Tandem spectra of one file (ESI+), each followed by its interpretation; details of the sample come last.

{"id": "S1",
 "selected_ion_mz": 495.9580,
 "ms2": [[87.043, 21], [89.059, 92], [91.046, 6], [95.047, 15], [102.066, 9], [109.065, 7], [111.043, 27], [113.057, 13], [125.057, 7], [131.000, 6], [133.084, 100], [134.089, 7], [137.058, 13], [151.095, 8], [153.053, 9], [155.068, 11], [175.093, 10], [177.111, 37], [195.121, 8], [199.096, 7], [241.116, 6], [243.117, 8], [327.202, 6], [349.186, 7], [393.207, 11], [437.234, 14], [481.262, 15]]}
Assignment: Small ions: 89.059 C4H9O2+, 87.043 C4H7O2+. Often a marker: 89.059 (polyethylene glycol unit); isomers are possible. Elutes at 272 s.

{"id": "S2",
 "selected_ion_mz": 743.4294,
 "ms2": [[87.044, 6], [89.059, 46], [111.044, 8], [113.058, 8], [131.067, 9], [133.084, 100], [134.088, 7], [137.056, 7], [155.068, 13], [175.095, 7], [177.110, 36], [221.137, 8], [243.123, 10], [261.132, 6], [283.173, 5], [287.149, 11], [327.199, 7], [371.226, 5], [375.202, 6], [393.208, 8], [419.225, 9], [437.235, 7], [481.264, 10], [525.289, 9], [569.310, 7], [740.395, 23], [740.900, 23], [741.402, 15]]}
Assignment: Small ions: 89.059 C4H9O2+, 87.044 C4H7O2+. Often a marker: 89.059 (polyethylene glycol unit); isomers are possible. Elutes at 272 s.

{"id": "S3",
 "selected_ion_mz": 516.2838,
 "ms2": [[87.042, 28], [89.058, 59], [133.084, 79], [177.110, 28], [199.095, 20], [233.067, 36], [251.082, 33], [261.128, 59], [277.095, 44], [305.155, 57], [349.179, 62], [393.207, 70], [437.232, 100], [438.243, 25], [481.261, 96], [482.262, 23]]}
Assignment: Ranked ion formulas (unconfirmed): C25H42NO10+ 0.09. Small ions: 89.058 C4H9O2+, 87.042 C4H7O2+. Often a marker: 89.058 (polyethylene glycol unit); isomers are possible. Elutes at 273 s.

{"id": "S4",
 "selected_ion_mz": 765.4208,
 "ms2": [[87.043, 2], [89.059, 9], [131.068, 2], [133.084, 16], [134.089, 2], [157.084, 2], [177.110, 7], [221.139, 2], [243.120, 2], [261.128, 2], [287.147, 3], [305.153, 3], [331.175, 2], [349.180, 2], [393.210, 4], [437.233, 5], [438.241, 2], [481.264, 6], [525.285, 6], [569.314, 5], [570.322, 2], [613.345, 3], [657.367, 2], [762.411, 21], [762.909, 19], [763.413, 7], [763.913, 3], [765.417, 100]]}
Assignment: Small ions: 89.059 C4H9O2+, 87.043 C4H7O2+. Often a marker: 89.059 (polyethylene glycol unit); isomers are possible. Elutes at 273 s.

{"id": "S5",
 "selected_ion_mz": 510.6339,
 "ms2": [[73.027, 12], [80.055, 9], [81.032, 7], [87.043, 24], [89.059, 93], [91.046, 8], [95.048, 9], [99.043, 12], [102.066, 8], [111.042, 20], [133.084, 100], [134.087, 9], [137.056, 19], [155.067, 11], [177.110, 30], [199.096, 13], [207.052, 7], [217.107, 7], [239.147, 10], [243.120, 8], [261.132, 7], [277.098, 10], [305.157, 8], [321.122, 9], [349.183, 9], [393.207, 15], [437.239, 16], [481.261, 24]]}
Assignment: Small ions: 89.059 C4H9O2+, 87.043 C4H7O2+, 73.027 C3H5O2+. Often a marker: 89.059 (polyethylene glycol unit); isomers are possible. Elutes at 273 s.

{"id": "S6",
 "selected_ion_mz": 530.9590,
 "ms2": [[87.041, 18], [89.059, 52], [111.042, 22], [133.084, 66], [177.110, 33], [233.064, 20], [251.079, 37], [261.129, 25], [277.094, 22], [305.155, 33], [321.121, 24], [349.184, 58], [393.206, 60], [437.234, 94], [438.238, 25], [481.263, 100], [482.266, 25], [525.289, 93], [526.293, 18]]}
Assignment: Small ions: 89.059 C4H9O2+, 87.041 C4H7O2+. Often a marker: 89.059 (polyethylene glycol unit); isomers are possible. Elutes at 274 s.

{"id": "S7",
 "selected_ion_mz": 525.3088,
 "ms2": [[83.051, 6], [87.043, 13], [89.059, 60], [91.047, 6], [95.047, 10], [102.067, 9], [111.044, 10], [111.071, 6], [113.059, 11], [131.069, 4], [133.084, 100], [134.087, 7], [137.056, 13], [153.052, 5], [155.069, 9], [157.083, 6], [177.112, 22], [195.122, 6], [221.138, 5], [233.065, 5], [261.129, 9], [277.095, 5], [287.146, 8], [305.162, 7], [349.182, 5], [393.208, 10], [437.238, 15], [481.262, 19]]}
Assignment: Small ions: 89.059 C4H9O2+, 87.043 C4H7O2+. Often a marker: 89.059 (polyethylene glycol unit); isomers are possible. Elutes at 275 s.

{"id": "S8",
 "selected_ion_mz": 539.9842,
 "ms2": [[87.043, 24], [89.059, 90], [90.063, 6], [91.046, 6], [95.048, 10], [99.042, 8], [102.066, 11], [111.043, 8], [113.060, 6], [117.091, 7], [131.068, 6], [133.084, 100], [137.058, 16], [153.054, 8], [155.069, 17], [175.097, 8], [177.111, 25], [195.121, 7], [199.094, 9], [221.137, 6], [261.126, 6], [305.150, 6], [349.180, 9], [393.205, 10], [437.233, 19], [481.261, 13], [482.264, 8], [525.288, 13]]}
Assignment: Small ions: 89.059 C4H9O2+, 87.043 C4H7O2+. Often a marker: 89.059 (polyethylene glycol unit); isomers are possible. Elutes at 277 s.

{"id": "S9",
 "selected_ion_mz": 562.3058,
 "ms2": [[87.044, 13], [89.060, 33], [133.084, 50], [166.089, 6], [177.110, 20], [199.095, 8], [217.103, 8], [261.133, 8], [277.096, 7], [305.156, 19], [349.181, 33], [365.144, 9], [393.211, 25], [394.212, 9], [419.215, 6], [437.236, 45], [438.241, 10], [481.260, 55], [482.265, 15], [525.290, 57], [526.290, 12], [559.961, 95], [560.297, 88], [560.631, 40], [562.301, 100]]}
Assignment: Small ions: 89.060 C4H9O2+, 87.044 C4H7O2+. Often a marker: 89.060 (polyethylene glycol unit); isomers are possible. Elutes at 278 s.

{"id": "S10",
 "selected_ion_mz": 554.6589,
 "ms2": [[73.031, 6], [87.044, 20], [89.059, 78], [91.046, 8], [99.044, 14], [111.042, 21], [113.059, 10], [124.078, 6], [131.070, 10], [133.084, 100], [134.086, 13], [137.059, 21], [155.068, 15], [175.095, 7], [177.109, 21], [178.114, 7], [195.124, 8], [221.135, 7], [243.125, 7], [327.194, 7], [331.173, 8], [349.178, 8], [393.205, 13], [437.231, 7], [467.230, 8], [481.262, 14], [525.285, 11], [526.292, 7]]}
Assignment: Small ions: 89.059 C4H9O2+, 87.044 C4H7O2+. Often a marker: 89.059 (polyethylene glycol unit); isomers are possible. Elutes at 278 s.

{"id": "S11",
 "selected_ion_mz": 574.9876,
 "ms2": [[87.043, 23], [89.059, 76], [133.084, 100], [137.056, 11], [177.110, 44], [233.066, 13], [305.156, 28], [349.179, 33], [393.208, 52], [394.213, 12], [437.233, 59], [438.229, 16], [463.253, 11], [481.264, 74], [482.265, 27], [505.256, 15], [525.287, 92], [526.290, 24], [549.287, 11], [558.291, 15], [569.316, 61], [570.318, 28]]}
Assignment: Small ions: 89.059 C4H9O2+, 87.043 C4H7O2+. Often a marker: 89.059 (polyethylene glycol unit); isomers are possible. Elutes at 279 s.

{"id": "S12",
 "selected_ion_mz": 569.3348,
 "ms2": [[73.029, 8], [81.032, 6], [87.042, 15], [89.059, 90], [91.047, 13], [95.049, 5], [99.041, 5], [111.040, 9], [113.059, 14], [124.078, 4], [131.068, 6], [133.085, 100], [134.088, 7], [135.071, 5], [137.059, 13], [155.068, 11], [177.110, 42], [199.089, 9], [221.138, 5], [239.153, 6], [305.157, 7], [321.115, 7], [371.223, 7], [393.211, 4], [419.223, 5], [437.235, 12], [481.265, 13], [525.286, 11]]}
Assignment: Small ions: 89.059 C4H9O2+, 87.042 C4H7O2+, 73.029 C3H5O2+. Often a marker: 89.059 (polyethylene glycol unit); isomers are possible. Elutes at 280 s.

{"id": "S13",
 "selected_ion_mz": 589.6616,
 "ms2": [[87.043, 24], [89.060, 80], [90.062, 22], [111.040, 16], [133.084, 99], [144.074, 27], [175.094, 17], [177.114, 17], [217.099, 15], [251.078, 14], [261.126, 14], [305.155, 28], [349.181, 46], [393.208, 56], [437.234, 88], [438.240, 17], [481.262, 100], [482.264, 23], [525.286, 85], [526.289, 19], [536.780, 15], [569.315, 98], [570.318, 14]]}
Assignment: Small ions: 89.060 C4H9O2+, 87.043 C4H7O2+. Often a marker: 89.060 (polyethylene glycol unit); isomers are possible. Elutes at 281 s.

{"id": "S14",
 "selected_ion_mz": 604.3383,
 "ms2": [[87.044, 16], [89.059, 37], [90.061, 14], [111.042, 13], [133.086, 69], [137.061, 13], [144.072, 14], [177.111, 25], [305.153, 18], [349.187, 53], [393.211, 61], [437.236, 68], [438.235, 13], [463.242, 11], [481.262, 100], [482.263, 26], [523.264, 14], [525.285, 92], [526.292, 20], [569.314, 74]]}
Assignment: Neutral losses: C6H6 to 526.292. Small ions: 89.059 C4H9O2+, 87.044 C4H7O2+. Often a marker: 89.059 (polyethylene glycol unit); isomers are possible. Elutes at 282 s.

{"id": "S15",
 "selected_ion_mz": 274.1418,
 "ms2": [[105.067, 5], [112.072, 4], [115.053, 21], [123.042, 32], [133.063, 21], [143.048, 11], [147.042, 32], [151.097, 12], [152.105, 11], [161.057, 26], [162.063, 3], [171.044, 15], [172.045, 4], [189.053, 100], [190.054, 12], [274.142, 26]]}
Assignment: Tentatively O=C(C=CC=Cc1ccc(O)c(O)c1)N1CCCCC1 (C16H19NO3, [M+H]+). Estimated probability 0.65. Elutes at 288 s.
Ranked candidates for C16H19NO3 [M+H]+: 65% O=C(C=CC=Cc1ccc(O)c(O)c1)N1CCCCC1; 3% O=C(C=CC=Cc1cccc(O)c1O)N1CCCCC1 (in silico); 32% not listed
Fragment ions: 274.142 precursor; 189.053 C11H9O3+ (C5H11N lost); 171.044 C11H7O2+; 161.057 C10H9O2+; 152.105 C9H14NO+; 147.042 C9H7O2+; 143.048 C10H7O+; 133.063 C9H9O+; 123.042 C7H7O2+; 115.053 C9H7+

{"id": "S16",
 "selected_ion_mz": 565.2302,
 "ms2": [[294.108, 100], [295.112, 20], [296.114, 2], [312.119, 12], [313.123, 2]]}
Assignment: Tentative composition C32H34N2NaO6+. Estimated probability 0.88. Elutes at 334 s.

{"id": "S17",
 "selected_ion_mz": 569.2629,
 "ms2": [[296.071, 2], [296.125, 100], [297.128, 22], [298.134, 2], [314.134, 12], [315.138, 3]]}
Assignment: Tentative composition C32H38N2NaO6+. Estimated probability 0.81. Elutes at 350 s.

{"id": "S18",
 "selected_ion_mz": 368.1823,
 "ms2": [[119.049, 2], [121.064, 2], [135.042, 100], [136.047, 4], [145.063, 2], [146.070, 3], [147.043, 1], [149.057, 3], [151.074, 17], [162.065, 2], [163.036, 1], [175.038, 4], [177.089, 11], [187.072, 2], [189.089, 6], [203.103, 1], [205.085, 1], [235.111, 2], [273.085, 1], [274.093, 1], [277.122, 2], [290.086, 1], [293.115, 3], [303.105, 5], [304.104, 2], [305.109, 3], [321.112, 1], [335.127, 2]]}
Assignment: Tentative composition C22H26NO4+. Estimated probability 0.74. Elutes at 359 s.
Fragment ions: 189.089 C12H13O2+; 177.089 C11H13O2+; 175.038 C10H7O3+; 151.074 C9H11O2+; 135.042 C8H7O2+

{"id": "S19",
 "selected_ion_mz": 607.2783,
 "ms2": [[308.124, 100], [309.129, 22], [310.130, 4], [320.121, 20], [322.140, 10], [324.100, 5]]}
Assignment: C35H40N2NaO6+; most likely C35H40N2O6 as [M+Na]+. No structure assigned. Likely class: Benzodioxoles. Another ion of the same compound would help confirm this. Estimated probability 0.87. Elutes at 365 s.
Fragment ions: 324.100 C22H14NO2+

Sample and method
Source given for the study: food metagenome
MS platform: maXis
Preparation in this study: Standard ethanol extraction of food; C18 reversed-phase UHPLC; Bruker maXis Impact qTOF, positive polarity LC-MS/MS.
Run details: material: Original Beef Jerkey; extract: ethanol; method: C18 UHPLC, positive mode, maXis Impact
Study: GFOP - Food - plate25 complex mixed
